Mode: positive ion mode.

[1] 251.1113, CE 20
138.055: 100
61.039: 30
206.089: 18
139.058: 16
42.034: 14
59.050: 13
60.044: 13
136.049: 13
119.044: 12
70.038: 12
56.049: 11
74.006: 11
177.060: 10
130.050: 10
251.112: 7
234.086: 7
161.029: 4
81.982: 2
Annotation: Best ion formula, uncertain: C9H16N4NaO3+. Another ion of the same compound would help confirm this. Retention 77 s.
Annotated peaks: 42.034: C2H4N+; 56.049: C3H6N+; 59.050: C3H7O+; 60.044: C2H6NO+; 119.044: C3H7N2O3+; 130.050: C5H8NO3+; 138.055: C7H8NO2+; 206.089: C8H13N3NaO2+ (loss of CH3NO); 251.112: precursor

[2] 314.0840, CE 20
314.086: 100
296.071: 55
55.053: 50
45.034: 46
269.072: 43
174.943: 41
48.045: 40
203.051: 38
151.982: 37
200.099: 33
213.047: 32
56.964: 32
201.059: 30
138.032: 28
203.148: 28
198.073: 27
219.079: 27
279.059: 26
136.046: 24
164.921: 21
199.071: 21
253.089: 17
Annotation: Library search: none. Formula: undetermined. By mass alone: 45.034 C2H5O+. Retention 77 s.

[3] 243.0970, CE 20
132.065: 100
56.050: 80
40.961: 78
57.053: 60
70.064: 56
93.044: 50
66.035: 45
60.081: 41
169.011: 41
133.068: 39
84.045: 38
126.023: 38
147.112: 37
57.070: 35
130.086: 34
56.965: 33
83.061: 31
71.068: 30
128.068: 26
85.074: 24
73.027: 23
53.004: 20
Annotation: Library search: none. Formula: undetermined. By mass alone: 132.065 C5H10NO3+, 130.086 C6H12NO2+, 93.044 C5H5N2+, 83.061 C4H7N2+, 70.064 C4H8N+, 60.081 C3H10N+, 57.070 C4H9+. Often a marker: 70.064 (proline immonium); isomers are possible. Retention 77 s.

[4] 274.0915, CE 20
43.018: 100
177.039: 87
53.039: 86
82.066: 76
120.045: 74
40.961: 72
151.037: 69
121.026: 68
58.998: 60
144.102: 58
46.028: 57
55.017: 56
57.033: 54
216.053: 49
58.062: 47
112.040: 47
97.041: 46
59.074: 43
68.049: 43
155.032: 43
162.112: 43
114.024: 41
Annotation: Best ion formula, uncertain: C11H16NO7+. A better scan would help confirm this. Retention 77 s.

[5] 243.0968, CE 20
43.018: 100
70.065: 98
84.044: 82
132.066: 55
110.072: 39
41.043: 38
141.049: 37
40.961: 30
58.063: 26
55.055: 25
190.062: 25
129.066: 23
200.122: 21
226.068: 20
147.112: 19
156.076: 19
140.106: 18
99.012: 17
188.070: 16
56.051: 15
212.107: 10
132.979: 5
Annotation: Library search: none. Candidate ion formulas, none certain: C10H15N2O5+, score 0.78. If right, neutral C10H14N2O5, [M+H]+. Under C10H15N2O5+: assigned ions: 140.106 C8H14NO+, 129.066 C5H9N2O2+, 84.044 C4H6NO+, 70.065 C4H8N+, 43.018 C2H3O+. Retention 78 s.

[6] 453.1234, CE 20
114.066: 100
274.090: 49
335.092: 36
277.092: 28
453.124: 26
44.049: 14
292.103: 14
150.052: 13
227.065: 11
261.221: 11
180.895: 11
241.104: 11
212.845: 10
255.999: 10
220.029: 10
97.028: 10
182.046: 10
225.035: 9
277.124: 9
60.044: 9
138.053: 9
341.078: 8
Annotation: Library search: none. Formula: undetermined. Precursor loses C6H8O6 to 277.092. By mass alone: 114.066 C4H8N3O+, 97.028 C5H5O2+, 60.044 C2H6NO+, 44.049 C2H6N+. Retention 78 s.

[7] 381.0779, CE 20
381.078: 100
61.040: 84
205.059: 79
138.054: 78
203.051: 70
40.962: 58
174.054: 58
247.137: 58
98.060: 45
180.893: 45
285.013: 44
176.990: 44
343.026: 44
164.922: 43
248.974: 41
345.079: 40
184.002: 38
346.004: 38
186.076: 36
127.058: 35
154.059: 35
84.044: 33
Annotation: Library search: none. Formula: undetermined. By mass alone: 138.054 C7H8NO2+, 98.060 C5H8NO+, 84.044 C4H6NO+. Often a marker: 84.044 (glutamate or glutamine fragment); isomers are possible. Retention 78 s.

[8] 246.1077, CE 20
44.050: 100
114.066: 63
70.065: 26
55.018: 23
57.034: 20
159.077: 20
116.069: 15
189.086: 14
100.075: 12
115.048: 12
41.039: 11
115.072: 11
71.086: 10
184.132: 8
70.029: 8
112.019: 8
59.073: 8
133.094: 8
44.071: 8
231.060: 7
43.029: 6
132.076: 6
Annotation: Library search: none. Candidate ion formulas, none certain: C9H16N3O5+, score 0.20. Precursor loses C5H8O4 to 114.066. By mass alone: 114.066 C4H8N3O+, 100.075 C5H10NO+, 70.065 C4H8N+, 70.029 C3H4NO+, 57.034 C3H5O+, 55.018 C3H3O+, 44.050 C2H6N+. Often a marker: 70.065 (proline immonium); isomers are possible. Retention 78 s.

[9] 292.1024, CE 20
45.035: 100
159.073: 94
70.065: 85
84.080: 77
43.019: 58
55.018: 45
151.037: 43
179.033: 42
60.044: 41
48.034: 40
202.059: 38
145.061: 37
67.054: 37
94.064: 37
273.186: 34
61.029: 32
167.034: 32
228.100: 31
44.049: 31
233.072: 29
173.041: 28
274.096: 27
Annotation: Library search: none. Formula: undetermined. By mass alone: 145.061 C5H9N2O3+, 94.064 C6H8N+, 84.080 C5H10N+, 70.065 C4H8N+, 67.054 C5H7+, 61.029 C2H5O2+, 60.044 C2H6NO+, 55.018 C3H3O+. Often a marker: 84.080 (lysine or pipecolate immonium), 70.065 (proline immonium); isomers are possible. Retention 78 s.

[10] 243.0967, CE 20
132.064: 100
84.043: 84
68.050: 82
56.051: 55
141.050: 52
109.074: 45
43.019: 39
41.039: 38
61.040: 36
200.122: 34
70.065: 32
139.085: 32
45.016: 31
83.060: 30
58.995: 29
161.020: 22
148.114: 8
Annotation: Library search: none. Formula: undetermined. By mass alone: 84.043 C4H6NO+, 83.060 C4H7N2+, 70.065 C4H8N+, 41.039 C3H5+. Often a marker: 84.043 (glutamate or glutamine fragment), 70.065 (proline immonium); isomers are possible. Retention 78 s.

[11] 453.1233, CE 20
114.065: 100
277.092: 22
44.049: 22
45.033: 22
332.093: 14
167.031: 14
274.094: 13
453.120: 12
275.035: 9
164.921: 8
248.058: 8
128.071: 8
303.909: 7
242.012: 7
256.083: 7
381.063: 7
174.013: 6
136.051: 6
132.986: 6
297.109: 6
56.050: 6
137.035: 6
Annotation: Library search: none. Formula: undetermined. Precursor loses C6H8O6 to 277.092. By mass alone: 45.033 C2H5O+, 44.049 C2H6N+. Retention 79 s.

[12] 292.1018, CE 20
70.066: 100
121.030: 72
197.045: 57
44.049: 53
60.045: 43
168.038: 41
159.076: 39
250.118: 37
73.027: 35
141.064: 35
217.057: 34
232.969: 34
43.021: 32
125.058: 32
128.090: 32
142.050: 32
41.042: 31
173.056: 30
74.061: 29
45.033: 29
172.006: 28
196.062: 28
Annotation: Best ion formula, uncertain: C11H18NO8+. A better scan would help confirm this. Some main peaks are unassigned, so the spectrum may be mixed. Retention 79 s.

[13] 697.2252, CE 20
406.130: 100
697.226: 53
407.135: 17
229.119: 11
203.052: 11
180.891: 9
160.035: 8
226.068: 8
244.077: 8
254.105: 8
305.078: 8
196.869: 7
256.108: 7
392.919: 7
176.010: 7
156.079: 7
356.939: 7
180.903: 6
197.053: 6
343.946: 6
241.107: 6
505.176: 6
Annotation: Likely formula C25H42N2O19 ([M+Na]+, ion C25H42N2NaO19+). Class: Organooxygen compounds. Retention 79 s.
Chance of each structure for C25H42N2O19 [M+Na]+: CC(=O)NC(C=O)C(O)C(OC1OC(COC2(C(=O)O)CC(O)C(NC(C)=O)C(C(O)C(O)CO)O2)C(O)C(O)C1O)C(O)CO (0.05); 3'-SLN, CC(=O)NC1C(O)OC(CO)C(OC2OC(CO)C(O)C(OC3(C(=O)O)CC(O)C(NC(C)=O)C(C(O)C(O)CO)O3)C2O)C1O (0.04); beta-Galp-(1->3)-[beta-Neup5Ac-(2->6)]-GalpNAc, CC(=O)NC1C(O)CC(OCC2OC(O)C(NC(C)=O)C(OC3OC(CO)C(O)C(O)C3O)C2O)(C(=O)O)OC1C(O)C(O)CO (0.03); other (0.88)
Annotated peaks: 156.079: C9H11NNa+; 197.053: C6H10N2NaO4+; 203.052: C6H12NaO6+; 226.068: C8H13NNaO5+; 229.119: C13H18NaO2+; 241.107: C12H17O5+; 244.077: C8H15NNaO6+; 406.130: C14H25NNaO11+; 697.226: precursor

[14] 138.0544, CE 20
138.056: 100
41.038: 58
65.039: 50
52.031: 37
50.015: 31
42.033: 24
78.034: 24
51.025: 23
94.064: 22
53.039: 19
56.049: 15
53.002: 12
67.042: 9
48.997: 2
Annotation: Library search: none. Formula: undetermined. Precursor loses CO2 to 94.064, C2H4O2 to 78.034. By mass alone: 78.034 C5H4N+, 56.049 C3H6N+, 53.039 C4H5+, 42.033 C2H4N+, 41.038 C3H5+. Retention 79 s.

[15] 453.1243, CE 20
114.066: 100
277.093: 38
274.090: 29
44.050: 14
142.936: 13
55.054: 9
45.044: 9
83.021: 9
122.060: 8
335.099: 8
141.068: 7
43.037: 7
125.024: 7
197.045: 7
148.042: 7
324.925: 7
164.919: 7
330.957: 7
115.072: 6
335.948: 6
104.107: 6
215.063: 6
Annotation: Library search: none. Formula: undetermined. Precursor loses C6H8O6 to 277.093. By mass alone: 122.060 C7H8NO+, 114.066 C4H8N3O+, 55.054 C4H7+, 44.050 C2H6N+. Retention 79 s.

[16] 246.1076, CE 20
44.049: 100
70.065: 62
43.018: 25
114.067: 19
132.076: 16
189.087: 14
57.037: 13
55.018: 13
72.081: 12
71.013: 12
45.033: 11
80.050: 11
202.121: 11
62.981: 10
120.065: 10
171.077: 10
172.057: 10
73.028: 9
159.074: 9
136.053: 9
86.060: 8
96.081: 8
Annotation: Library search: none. Formula: undetermined. Precursor loses C2H5NO2 to 171.077, C5H8O4 to 114.067. By mass alone: 120.065 C4H10NO3+, 86.060 C4H8NO+, 73.028 C3H5O2+, 72.081 C4H10N+, 55.018 C3H3O+, 45.033 C2H5O+, 44.049 C2H6N+, 43.018 C2H3O+. Retention 79 s.

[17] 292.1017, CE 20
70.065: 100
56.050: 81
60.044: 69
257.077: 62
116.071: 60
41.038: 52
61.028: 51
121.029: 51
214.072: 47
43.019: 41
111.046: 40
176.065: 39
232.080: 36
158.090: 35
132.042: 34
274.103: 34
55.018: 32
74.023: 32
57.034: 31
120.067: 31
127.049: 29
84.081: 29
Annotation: Best ion formula, uncertain: C11H18NO8+. Retention 79 s.
Chance of each structure for C11H17NO8 [M+H]+: 5-N-Acetyl-2-deoxy-2,3-didehydro-neuraminic acid, CC(=O)NC1C(O)C=C(C(=O)O)OC1C(O)C(O)CO (0.45); other (0.55)
Annotated peaks: 41.038: C3H5+; 43.019: C2H3O+; 55.018: C3H3O+; 56.050: C3H6N+; 57.034: C3H5O+; 60.044: C2H6NO+; 61.028: C2H5O2+; 70.065: C4H8N+; 74.023: C2H4NO2+; 84.081: C5H10N+; 116.071: C5H10NO2+; 232.080: C9H14NO6+ (loss of C2H4O2)

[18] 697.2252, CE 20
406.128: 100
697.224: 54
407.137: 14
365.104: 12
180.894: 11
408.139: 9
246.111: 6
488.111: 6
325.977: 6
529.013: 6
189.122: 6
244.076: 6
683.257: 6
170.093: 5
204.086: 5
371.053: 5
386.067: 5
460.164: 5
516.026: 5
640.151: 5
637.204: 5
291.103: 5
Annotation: Best ion formula, uncertain: C25H42N2NaO19+. Retention 80 s.

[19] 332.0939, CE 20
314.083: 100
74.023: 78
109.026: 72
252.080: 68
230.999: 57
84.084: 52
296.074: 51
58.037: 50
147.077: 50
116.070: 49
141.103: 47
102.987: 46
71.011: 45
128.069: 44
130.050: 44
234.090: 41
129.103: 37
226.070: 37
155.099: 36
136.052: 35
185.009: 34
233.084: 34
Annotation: Best ion formula, uncertain: C11H19NNaO9+. Retention 80 s.

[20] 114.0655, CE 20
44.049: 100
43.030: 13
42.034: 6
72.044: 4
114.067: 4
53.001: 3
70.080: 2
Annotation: [M+H]+ of C4H7N3O, probably Creatinine, CN1CC(=O)NC1=N. Retention 80 s.
Chance of each structure for C4H7N3O [M+H]+: Creatinine, CN1CC(=O)NC1=N (0.70); other (0.30)
Annotated peaks: 42.034: C2H4N+ (loss of C2H4N2O); 44.049: C2H6N+ (loss of C2H2N2O); 72.044: C3H6NO+ (loss of CH2N2); 114.067: precursor

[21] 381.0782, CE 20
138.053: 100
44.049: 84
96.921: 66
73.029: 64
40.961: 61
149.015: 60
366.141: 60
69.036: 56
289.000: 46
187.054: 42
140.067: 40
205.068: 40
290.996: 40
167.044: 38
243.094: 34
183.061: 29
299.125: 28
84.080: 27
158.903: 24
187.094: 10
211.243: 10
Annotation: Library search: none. Formula: undetermined. By mass alone: 73.029 C3H5O2+, 44.049 C2H6N+. Retention 80 s.

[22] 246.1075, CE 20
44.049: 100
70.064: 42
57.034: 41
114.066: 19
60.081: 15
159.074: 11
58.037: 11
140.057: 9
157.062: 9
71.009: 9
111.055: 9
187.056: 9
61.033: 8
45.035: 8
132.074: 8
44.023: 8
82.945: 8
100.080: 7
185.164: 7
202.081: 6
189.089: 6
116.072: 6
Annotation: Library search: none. Formula: undetermined. Precursor loses C5H8O4 to 114.066. By mass alone: 114.066 C4H8N3O+, 111.055 C5H7N2O+, 70.064 C4H8N+, 60.081 C3H10N+, 44.049 C2H6N+. Often a marker: 70.064 (proline immonium); isomers are possible. Retention 80 s.

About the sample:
Source: Homo sapiens
MS platform: Bruker TIMS tof MS
Sample metadata: material: urine; extract: FASP residue (concentrate); chromatography: Reversed phase; Bruker Intensity Solo 1.8 C18-2 (2.1 × 100 mm 1.8 μm 90 Å)
Dataset: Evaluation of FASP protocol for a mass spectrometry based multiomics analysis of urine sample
